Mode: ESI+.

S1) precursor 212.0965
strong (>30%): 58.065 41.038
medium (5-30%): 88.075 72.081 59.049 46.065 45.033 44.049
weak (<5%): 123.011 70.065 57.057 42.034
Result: [M]+ of C7H18NO4S, probably C[N+](C)(CCO)CCCS(=O)(=O)[O-]. Likely class: Organic sulfonic acids and derivatives. tR 25.0 min.
Chance of each structure for C7H17NO4S [M]+: C[N+](C)(CCO)CCCS(=O)(=O)[O-] (81%); other (19%)
Peaks: 41.038 C3H5+; 44.049 C2H6N+; 45.033 C2H5O+; 46.065 C2H8N+; 58.065 C3H8N+ dimethyliminium; 59.049 C3H7O+; 70.065 C4H8N+; 72.081 C4H10N+; 88.075 C4H10NO+

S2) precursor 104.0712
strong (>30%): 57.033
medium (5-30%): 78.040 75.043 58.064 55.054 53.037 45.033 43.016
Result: Ion formula C4H10NO2+; adduct and structure open. Likely class: Carboxylic acids and derivatives. This scan alone may not settle the call. tR 25.3 min.
Peaks: 45.033 C2H5O+ loss of C2H5NO; 57.033 C3H5O+ loss of CH5NO; 75.043 C3H7O2+ loss of CH3N

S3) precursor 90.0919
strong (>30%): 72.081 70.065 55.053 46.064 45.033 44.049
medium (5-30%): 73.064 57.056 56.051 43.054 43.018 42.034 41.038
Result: Tentatively Dimethylethanolamine, CN(C)CCO (C4H11NO, [M+H]+). tR 25.2 min.
Chance of each structure for C4H11NO [M+H]+: Dimethylethanolamine, CN(C)CCO (57%); 3-aminobutan-2-ol, CC(N)C(C)O (15%); other (28%)
Peaks: 41.038 C3H5+ loss of CH7NO; 42.034 C2H4N+ loss of C2H8O; 43.018 C2H3O+ loss of C2H9N; 43.054 C3H7+ loss of CH5NO; 44.049 C2H6N+ loss of C2H6O; 45.033 C2H5O+ loss of C2H7N; 46.064 C2H8N+ loss of C2H4O; 55.053 C4H7+ loss of H2O + NH3; 72.081 C4H10N+ loss of H2O; 73.064 C4H9O+ loss of NH3

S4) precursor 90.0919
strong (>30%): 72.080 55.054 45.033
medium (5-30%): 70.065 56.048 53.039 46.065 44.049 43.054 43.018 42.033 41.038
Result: Tentatively Dimethylethanolamine, CN(C)CCO (C4H11NO, [M+H]+). tR 24.8 min.
Chance of each structure for C4H11NO [M+H]+: Dimethylethanolamine, CN(C)CCO (57%); 3-aminobutan-2-ol, CC(N)C(C)O (15%); other (28%)
Peaks: 41.038 C3H5+ loss of CH7NO; 42.033 C2H4N+ loss of C2H8O; 43.018 C2H3O+ loss of C2H9N; 43.054 C3H7+ loss of CH5NO; 44.049 C2H6N+ loss of C2H6O; 45.033 C2H5O+ loss of C2H7N; 46.065 C2H8N+ loss of C2H4O; 55.054 C4H7+ loss of H2O + NH3; 56.048 C3H6N+ loss of CH6O; 72.080 C4H10N+ loss of H2O

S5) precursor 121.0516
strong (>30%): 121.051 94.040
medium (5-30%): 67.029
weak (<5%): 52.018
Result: [M+H]+ of C5H4N4, probably Purine, c1ncc2nc[nH]c2n1. tR 25.0 min.
Chance of each structure for C5H4N4 [M+H]+: Purine, c1ncc2nc[nH]c2n1 (86%); other (14%)
Peaks: 52.018 C3H2N+ loss of C2H3N3; 67.029 C3H3N2+ loss of C2H2N2; 94.040 C4H4N3+ loss of HCN; 121.051 C5H5N4+ precursor

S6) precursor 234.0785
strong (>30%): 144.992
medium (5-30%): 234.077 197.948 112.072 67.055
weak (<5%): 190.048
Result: C7H17NNaO4S+; most likely C7H17NO4S as [M+Na]+. No structure assigned. This scan alone may not settle the call. tR 24.8 min.
Chance of each structure for C7H17NO4S [M+Na]+: C[N+](C)(CCO)CCCS(=O)(=O)[O-] (43%); other (57%)
Peaks: 112.072 C4H11NNaO+; 144.992 C3H6NaO3S+ loss of C4H11NO; 234.077 C7H17NNaO4S+ precursor

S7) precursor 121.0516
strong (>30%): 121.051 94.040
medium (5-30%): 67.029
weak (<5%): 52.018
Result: [M+H]+ of C5H4N4, probably Purine, c1ncc2nc[nH]c2n1. tR 24.9 min.
Chance of each structure for C5H4N4 [M+H]+: Purine, c1ncc2nc[nH]c2n1 (86%); other (14%)
Peaks: 52.018 C3H2N+ loss of C2H3N3; 67.029 C3H3N2+ loss of C2H2N2; 94.040 C4H4N3+ loss of HCN; 121.051 C5H5N4+ precursor

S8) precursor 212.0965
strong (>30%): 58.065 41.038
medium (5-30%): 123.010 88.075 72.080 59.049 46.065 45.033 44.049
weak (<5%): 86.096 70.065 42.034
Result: [M]+ of C7H18NO4S, probably C[N+](C)(CCO)CCCS(=O)(=O)[O-]. tR 25.4 min.
Chance of each structure for C7H17NO4S [M]+: C[N+](C)(CCO)CCCS(=O)(=O)[O-] (81%); other (19%)
Peaks: 41.038 C3H5+; 44.049 C2H6N+; 45.033 C2H5O+; 46.065 C2H8N+; 58.065 C3H8N+ dimethyliminium; 59.049 C3H7O+; 70.065 C4H8N+; 72.080 C4H10N+; 88.075 C4H10NO+; 123.010 C3H7O3S+ loss of C4H11NO

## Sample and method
Source: Mus musculus
Acquired on: Agilent 6545 series quadrupole
Mouse group: A
Time: day 14
Strain: C57BL/6
Material: feces
Dataset: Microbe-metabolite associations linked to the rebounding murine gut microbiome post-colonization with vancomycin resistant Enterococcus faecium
